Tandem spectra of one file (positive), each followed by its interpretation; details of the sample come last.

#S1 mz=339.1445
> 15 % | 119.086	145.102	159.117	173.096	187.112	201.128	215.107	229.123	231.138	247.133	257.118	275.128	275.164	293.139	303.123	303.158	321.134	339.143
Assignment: Fragments with one fitting formula: 119.086 C9H11+. No confident formula. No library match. RT = 297 s

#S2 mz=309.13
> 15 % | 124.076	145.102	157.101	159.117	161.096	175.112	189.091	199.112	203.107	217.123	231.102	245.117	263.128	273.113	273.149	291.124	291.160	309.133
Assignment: No confident formula. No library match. RT = 300 s

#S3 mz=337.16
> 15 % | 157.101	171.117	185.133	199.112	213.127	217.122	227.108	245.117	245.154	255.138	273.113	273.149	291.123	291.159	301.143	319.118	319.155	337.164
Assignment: Likely calcium adduct ion: CaC13H31NO4S+. Confidence 0.70. RT = 301 s

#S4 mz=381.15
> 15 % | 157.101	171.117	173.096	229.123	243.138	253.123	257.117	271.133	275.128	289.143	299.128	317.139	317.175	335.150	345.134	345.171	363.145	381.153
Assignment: Fragments with one fitting formula: 171.117 C13H15+. No confident formula. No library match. RT = 304 s

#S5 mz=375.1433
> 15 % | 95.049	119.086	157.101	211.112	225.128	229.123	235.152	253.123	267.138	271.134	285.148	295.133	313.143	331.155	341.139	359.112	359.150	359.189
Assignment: Fragments with one fitting formula: 119.086 C9H11+, 95.049 C6H7O+. No confident formula. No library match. RT = 305 s

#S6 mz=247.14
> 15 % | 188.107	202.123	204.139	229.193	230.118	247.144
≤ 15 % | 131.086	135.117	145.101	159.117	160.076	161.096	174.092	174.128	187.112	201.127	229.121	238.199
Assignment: Fragments with one fitting formula: 174.128 C12H16N+. No confident formula. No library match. RT = 307 s

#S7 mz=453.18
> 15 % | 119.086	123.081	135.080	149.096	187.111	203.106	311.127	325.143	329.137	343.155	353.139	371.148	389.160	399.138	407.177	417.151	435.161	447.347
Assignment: Reads as metal adduct ion. Confidence 0.51. RT = 307 s

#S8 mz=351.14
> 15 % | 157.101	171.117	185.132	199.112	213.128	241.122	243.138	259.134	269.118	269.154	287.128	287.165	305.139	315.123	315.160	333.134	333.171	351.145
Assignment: Fragments with one fitting formula: 171.117 C13H15+. No confident formula. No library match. RT = 312 s

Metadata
Source given for the study: environmental samples
Instrument: Q Exactive
Preparation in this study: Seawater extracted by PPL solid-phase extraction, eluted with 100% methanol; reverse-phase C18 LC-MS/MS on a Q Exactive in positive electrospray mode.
Latitude and longitude as deposited: 34.85 N, 121.49 W
Extract: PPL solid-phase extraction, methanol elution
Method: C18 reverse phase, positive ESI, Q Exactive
Material: seawater dissolved organic matter
Study: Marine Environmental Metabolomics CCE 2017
